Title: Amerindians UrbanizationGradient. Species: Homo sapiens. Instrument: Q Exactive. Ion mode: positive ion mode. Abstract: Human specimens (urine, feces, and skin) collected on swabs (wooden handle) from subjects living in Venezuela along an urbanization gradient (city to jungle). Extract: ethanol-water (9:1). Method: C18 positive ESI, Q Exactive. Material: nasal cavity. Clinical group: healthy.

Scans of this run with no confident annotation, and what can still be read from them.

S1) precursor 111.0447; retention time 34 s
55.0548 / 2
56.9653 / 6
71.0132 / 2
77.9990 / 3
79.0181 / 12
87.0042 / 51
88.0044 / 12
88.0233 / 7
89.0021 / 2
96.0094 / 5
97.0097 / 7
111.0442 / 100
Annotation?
The ion is C6H7O2+. This scan alone may not settle the call.

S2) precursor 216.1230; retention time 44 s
71.0496 / 25 (C4H7O+)
81.0701 / 27 (C6H9+)
85.0286 / 27 (C4H5O2+)
93.0701 / 28 (C7H9+)
95.0491 / 50 (C6H7O+)
95.0857 / 31 (C7H11+)
97.0651 / 24 (C6H9O+)
99.0443 / 88 (C5H7O2+)
109.0649 / 37 (C7H9O+)
109.1016 / 22 (C8H13+)
111.0444 / 24 (C6H7O2+)
111.0807 / 32 (C7H11O+)
121.0653 / 24 (C8H9O+ loss of C2H9NO3)
127.1118 / 21 (C8H15O+ loss of C2H3NO3)
135.0807 / 36 (C9H11O+ loss of CH7NO3)
137.0963 / 26 (C9H13O+ loss of CH5NO3)
139.0755 / 55 (C8H11O2+ loss of C2H7NO2)
153.0914 / 32 (C9H13O2+ loss of CH5NO2)
155.0705 / 28 (C8H11O3+ loss of C2H7NO)
155.1068 / 29 (C9H15O2+ loss of CH3NO2)
163.0760 / 38 (C10H11O2+ loss of 2 H2O + NH3)
171.0337 / 25
179.1071 / 28
181.0860 / 100 (C10H13O3+ loss of H2O + NH3)
189.0436 / 75
199.0605 / 22
199.0967 / 70 (C10H15O4+ loss of NH3)
207.0544 / 32
What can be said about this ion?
Ion C10H18NO4+, likely [M+NH4]+ of C10H14O4; structure open. This scan alone may not settle the call.

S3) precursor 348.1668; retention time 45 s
85.0287 / 13 (C4H5O2+)
97.0288 / 3
151.0756 / 100 (C9H11O2+)
169.0499 / 11 (C8H9O4+)
169.0867 / 7 (C9H13O3+)
215.0595 / 9
Annotation?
[M+NH4]+ of C15H22O8; a weak lead is COc1cc(CCO)ccc1OC1OC(CO)C(O)C(O)C1O or something close to it.

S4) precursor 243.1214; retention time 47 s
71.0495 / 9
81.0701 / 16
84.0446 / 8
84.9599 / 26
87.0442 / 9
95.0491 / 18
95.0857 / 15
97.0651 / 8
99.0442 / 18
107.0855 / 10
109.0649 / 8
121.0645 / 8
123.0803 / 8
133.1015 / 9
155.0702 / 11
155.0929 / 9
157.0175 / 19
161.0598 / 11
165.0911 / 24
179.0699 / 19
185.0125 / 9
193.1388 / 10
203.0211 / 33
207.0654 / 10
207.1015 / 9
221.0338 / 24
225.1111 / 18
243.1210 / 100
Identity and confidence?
Neutral losses: H2O to 225.1111, 2 H2O to 207.1015. Low-mass fragments fit 155.0929 C6H11N4O+, 109.0649 C7H9O+, 107.0855 C8H11+, 99.0442 C5H7O2+, 97.0651 C6H9O+, 95.0857 C7H11+, 95.0491 C6H7O+, 87.0442 C4H7O2+, 84.0446 C4H6NO+, 81.0701 C6H9+, 71.0495 C4H7O+.

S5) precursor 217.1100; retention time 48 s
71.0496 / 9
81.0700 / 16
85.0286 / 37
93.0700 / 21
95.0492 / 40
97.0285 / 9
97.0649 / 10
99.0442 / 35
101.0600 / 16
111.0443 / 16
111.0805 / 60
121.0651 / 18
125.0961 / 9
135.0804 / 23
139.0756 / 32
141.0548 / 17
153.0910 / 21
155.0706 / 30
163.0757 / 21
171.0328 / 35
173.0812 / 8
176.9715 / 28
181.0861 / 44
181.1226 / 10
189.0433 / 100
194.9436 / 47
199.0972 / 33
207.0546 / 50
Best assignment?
Low-mass fragments fit 111.0805 C7H11O+, 97.0649 C6H9O+, 95.0492 C6H7O+, 93.0700 C7H9+, 81.0700 C6H9+, 71.0496 C4H7O+.

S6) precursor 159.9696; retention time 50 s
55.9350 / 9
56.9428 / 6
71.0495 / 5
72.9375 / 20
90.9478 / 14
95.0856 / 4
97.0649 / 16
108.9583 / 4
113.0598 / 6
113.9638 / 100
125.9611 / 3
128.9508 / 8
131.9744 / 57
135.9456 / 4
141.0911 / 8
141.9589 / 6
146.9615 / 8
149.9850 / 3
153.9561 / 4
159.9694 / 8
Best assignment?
Likely inorganic or metal-containing ion.

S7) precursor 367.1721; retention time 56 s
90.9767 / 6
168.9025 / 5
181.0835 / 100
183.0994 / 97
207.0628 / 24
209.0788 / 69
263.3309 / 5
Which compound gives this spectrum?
Tentative formulas, best first: C17H28NaO7+ (83% of fragment height).

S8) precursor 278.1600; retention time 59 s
57.0705 / 17 (C4H9+)
81.0701 / 4
95.0860 / 5 (C7H11+)
97.0650 / 6 (C6H9O+)
113.0596 / 3
123.0442 / 11 (C7H7O2+)
123.0806 / 3
149.0236 / 100 (C8H5O3+)
165.0912 / 6 (C10H13O2+)
179.1065 / 5 (C11H15O2+ loss of CH9NO4)
207.1020 / 4
213.9228 / 6
225.1125 / 14 (C12H17O4+ loss of 2 H2O + NH3)
237.9084 / 3
243.1229 / 12 (C12H19O5+ loss of H2O + NH3)
255.8799 / 3
259.1169 / 3
Which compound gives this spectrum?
The ion is C12H24NO6+. This scan alone may not settle the call.

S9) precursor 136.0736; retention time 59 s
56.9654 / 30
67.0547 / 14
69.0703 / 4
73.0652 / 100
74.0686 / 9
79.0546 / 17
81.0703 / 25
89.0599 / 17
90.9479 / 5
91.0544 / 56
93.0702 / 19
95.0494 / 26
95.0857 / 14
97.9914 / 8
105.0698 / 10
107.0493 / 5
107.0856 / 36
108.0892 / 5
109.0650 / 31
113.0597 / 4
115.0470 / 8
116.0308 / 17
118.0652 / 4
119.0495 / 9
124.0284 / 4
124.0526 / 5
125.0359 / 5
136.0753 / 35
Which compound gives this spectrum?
The ion is C6H11NNaO+. This ion alone may not settle the call.

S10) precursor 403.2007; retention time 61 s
83.0494 / 7 (C5H7O+)
85.0286 / 5 (C4H5O2+)
99.0806 / 5 (C6H11O+)
129.0548 / 11 (C6H9O3+)
140.0682 / 16
145.1013 / 8 (C11H13+)
151.0757 / 25 (C9H11O2+)
159.1174 / 8 (C12H15+)
163.1119 / 8 (C11H15O+)
205.1223 / 10 (C13H17O2+)
223.1333 / 100 (C13H19O3+)
241.1427 / 9
245.0693 / 6
261.0551 / 6 (C9H13N2O5S+)
What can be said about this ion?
Ion formula probably C17H31N4O5S+. This ion alone may not settle the call.

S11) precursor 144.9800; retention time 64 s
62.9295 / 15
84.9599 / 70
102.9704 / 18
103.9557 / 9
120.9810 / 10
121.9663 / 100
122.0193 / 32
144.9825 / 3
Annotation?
Likely inorganic or metal-containing ion.

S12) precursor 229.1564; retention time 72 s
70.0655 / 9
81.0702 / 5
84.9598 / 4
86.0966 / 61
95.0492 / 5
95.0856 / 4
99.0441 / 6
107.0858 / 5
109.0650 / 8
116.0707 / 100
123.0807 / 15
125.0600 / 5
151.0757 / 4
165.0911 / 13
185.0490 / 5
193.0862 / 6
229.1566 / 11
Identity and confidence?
Low-mass fragments fit 116.0707 C5H10NO2+, 109.0650 C7H9O+, 107.0858 C8H11+, 99.0441 C5H7O2+, 86.0966 C5H12N+, 81.0702 C6H9+, 70.0655 C4H8N+.

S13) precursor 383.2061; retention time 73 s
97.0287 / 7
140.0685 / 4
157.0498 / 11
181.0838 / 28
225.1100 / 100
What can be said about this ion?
Low-mass fragments fit 157.0498 C7H9O4+, 97.0287 C5H5O2+.

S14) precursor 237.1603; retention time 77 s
72.0812 / 3
87.0442 / 3
90.9769 / 3
100.1122 / 100 (C6H14N+)
120.0445 / 46 (C7H6NO+ (*C(=O)c1ccc(N)cc1))
164.0709 / 36 (C9H10NO2+ (*CCOC(=O)c1ccc(N)cc1))
172.9527 / 4
213.9234 / 3
237.1604 / 24 (C13H21N2O2+ (precursor))
Which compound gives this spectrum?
Likely Procaine, CCN(CC)CCOC(=O)c1ccc(N)cc1 (C13H20N2O2, [M+H]+). Likely class: Benzene and substituted derivatives.
Possible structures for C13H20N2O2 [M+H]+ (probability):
- Procaine, CCN(CC)CCOC(=O)c1ccc(N)cc1 0.86
- Metabutethamine, CC(C)CNCCOC(=O)c1cccc(N)c1 0.04
- something else 0.10

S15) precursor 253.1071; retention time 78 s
84.9599 / 3
99.0441 / 3
123.0806 / 3
185.0482 / 3
193.0837 / 100 (C9H14NaO3+ loss of C2H4O2)
213.0431 / 4
229.0382 / 16
231.0537 / 8
247.0488 / 6
253.1042 / 99 (C11H18NaO5+ (precursor))
What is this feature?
Ion formula probably C11H18NaO5+.

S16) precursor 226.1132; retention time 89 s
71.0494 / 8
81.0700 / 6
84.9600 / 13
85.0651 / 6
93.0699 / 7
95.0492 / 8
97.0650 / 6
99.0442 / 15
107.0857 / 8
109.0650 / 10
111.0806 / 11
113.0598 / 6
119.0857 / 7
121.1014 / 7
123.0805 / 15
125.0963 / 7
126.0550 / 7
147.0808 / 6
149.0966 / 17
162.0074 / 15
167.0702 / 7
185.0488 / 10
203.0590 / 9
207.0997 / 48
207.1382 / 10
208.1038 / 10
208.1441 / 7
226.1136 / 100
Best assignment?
Ion formula probably C10H18NaO4+. The selected precursor is its M+1 isotope peak.

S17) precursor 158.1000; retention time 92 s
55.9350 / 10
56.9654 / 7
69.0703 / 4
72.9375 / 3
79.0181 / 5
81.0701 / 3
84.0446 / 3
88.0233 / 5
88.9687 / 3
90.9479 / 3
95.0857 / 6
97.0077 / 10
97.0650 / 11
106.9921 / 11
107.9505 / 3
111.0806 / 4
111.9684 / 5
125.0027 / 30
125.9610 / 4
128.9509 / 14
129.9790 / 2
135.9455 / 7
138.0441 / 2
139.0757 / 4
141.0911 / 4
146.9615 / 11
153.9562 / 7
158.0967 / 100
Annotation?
Low-mass fragments fit 95.0857 C7H11+, 81.0701 C6H9+, 69.0703 C5H9+.

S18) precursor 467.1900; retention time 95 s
70.9268 / 2
71.1011 / 2
87.0437 / 3 (C4H7O2+)
97.0286 / 3 (C5H5O2+)
115.0390 / 5 (C5H7O3+)
133.0494 / 4 (C5H9O4+)
155.0703 / 14 (C8H11O3+)
166.8585 / 2
179.0703 / 8 (C10H11O3+)
202.8156 / 2
223.0951 / 18 (C10H16NaO4+)
225.1106 / 5 (C10H18NaO4+)
267.1205 / 57 (C12H20NaO5+)
467.1896 / 100 (C21H32NaO10+ (precursor))
What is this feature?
Ion formula probably C21H32NaO10+.

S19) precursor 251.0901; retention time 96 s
59.0498 / 6 (C3H7O+)
71.0496 / 5 (C4H7O+)
81.0701 / 13 (C6H9+)
84.9599 / 5
85.0650 / 9 (C5H9O+)
93.0700 / 13 (C7H9+)
95.0493 / 13 (C6H7O+)
95.0859 / 10 (C7H11+)
98.0603 / 5
99.0442 / 11 (C5H7O2+)
107.0857 / 10 (C8H11+)
109.0647 / 13 (C7H9O+)
111.0805 / 6 (C7H11O+)
123.0805 / 13
125.0961 / 5
133.1015 / 12
135.0810 / 5 (C9H11O+)
137.0959 / 5 (C9H13O+)
139.0391 / 24 (C7H7O3+)
151.1121 / 10
155.1068 / 5 (C9H15O2+ loss of C2HNaO3)
169.1228 / 10
193.0857 / 9 (C11H13O3+ loss of H3NaO2)
197.1177 / 10
228.9149 / 5
232.9279 / 6
233.1173 / 5
251.0893 / 100 (C11H16NaO5+ (precursor))
Identity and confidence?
Ion formula probably C11H16NaO5+. This ion alone may not settle the call.
